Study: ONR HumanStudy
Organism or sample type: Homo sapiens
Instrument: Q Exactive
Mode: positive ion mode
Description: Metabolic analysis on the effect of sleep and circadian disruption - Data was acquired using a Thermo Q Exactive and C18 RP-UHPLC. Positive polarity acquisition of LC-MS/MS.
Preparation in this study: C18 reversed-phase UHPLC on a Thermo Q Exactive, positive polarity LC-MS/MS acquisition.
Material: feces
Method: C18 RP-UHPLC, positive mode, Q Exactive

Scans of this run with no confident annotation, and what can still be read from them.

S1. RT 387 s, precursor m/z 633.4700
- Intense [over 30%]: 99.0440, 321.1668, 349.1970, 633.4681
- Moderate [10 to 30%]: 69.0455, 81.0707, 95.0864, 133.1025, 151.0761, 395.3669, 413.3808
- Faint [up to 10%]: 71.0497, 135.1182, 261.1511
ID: By mass alone: 95.0864 C7H11+, 81.0707 C6H9+, 69.0455 C3H5N2+.

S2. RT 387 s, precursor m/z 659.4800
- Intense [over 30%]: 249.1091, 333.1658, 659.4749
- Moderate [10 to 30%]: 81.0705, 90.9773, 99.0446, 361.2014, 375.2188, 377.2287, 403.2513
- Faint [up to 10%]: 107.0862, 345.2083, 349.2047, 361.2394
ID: By mass alone: 107.0862 C8H11+, 81.0705 C6H9+.

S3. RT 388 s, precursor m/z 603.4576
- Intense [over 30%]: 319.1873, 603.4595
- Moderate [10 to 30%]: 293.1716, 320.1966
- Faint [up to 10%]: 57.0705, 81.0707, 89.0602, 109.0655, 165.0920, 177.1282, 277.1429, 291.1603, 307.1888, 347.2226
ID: Tentative formulas, best first: C32H63N2O8+, score 0.12. By mass alone: 81.0707 C6H9+.

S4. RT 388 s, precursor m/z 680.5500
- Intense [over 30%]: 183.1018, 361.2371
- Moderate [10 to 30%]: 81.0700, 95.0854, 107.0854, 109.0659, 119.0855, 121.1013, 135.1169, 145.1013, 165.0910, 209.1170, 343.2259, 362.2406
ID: By mass alone: 145.1013 C11H13+, 135.1169 C10H15+, 119.0855 C9H11+, 109.0659 C7H9O+, 107.0854 C8H11+, 95.0854 C7H11+, 81.0700 C6H9+.

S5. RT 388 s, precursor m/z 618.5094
- Intense [over 30%]: 395.3668 [C29H47+], 396.3701
- Moderate [10 to 30%]: 73.0286 [C3H5O2+], 81.0699 [C6H9+], 95.0855 [C7H11+], 97.1012 [C7H13+], 125.0963, 133.1011 [C10H13+], 145.1011 [C11H13+], 147.1171 [C11H15+], 159.1167 [C12H15+], 189.1120 [C9H17O4+], 307.1863, 413.3776 [C29H49O+]
ID: Ion C38H68NO5+, likely [M+NH4]+ of C38H64O5; structure open. Estimated probability 0.76.

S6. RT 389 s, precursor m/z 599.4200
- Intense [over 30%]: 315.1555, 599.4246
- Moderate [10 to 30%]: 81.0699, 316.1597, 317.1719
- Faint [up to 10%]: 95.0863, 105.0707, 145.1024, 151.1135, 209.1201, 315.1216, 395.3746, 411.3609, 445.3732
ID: By mass alone: 95.0863 C7H11+, 81.0699 C6H9+.

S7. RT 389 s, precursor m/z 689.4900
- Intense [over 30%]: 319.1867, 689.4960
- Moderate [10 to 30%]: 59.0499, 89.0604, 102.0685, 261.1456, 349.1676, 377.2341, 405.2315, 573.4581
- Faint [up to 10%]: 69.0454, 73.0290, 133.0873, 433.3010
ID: By mass alone: 89.0604 C4H9O2+, 73.0290 C3H5O2+, 69.0454 C3H5N2+, 59.0499 C3H7O+. Commonly read as 89.0604 (polyethylene glycol unit), though other structures fit.

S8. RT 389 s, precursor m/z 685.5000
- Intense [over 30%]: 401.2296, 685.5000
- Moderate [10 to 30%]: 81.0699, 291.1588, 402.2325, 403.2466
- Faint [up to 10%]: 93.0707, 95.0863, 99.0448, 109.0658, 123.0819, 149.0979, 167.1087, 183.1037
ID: By mass alone: 109.0658 C7H9O+, 99.0448 C5H7O2+, 95.0863 C7H11+, 93.0707 C7H9+, 81.0699 C6H9+.

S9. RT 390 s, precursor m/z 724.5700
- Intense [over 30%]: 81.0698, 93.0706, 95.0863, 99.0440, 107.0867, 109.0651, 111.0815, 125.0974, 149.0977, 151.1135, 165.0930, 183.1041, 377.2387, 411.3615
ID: By mass alone: 111.0815 C7H11O+, 107.0867 C8H11+, 95.0863 C7H11+, 93.0706 C7H9+, 81.0698 C6H9+.

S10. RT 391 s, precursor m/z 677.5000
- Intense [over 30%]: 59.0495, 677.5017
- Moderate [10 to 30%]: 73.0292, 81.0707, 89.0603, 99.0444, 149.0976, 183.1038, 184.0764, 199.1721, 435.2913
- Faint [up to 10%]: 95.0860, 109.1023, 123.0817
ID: By mass alone: 109.1023 C8H13+, 95.0860 C7H11+, 89.0603 C4H9O2+, 81.0707 C6H9+, 73.0292 C3H5O2+, 59.0495 C3H7O+. Commonly read as 89.0603 (polyethylene glycol unit), though other structures fit.

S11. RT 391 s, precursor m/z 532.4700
- Intense [over 30%]: 532.4705 [C32H63NNaO3+ precursor]
- Moderate [10 to 30%]: 263.1606 [C14H24NaO3+]
- Faint [up to 10%]: 73.0291 [C3H5O2+], 136.0447, 207.1034, 341.0284
ID: Tentatively the lipid Cer 32:1;O2 (C32H63NO3, [M+Na]+). Another ion of the same compound would help confirm this. Estimated probability 0.57.

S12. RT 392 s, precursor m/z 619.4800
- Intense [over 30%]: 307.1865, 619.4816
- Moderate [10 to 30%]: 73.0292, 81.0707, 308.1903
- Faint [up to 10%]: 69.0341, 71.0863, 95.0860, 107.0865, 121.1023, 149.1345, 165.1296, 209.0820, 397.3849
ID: By mass alone: 107.0865 C8H11+, 81.0707 C6H9+, 73.0292 C3H5O2+, 71.0863 C5H11+.

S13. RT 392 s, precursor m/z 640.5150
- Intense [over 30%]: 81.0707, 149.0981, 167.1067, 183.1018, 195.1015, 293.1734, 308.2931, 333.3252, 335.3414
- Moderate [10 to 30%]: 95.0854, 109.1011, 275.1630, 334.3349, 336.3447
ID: By mass alone: 109.1011 C8H13+, 95.0854 C7H11+, 81.0707 C6H9+.

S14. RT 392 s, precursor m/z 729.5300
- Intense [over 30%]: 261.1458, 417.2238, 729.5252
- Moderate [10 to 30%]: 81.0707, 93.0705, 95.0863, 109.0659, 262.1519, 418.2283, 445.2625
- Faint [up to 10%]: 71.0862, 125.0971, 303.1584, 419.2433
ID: By mass alone: 109.0659 C7H9O+, 95.0863 C7H11+, 93.0705 C7H9+, 81.0707 C6H9+, 71.0862 C5H11+.

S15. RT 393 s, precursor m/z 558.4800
- Intense [over 30%]: 193.1224 [C12H17O2+], 558.4857 [C34H65NNaO3+ precursor]
- Moderate [10 to 30%]: 175.1142
- Faint [up to 10%]: 81.0700 [C6H9+], 85.0649 [C5H9O+], 95.0500 [C6H7O+], 113.0597 [C6H9O2+], 147.1171 [C11H15+], 149.0965, 151.1116 [C10H15O+], 194.1286, 217.0866, 233.1146 [C12H18NaO3+], 247.1304 [C13H20NaO3+]
ID: Likely the lipid Cer 34:2;O2 (C34H65NO3, [M+Na]+). Another ion of the same compound would help confirm this. Estimated probability 0.89.
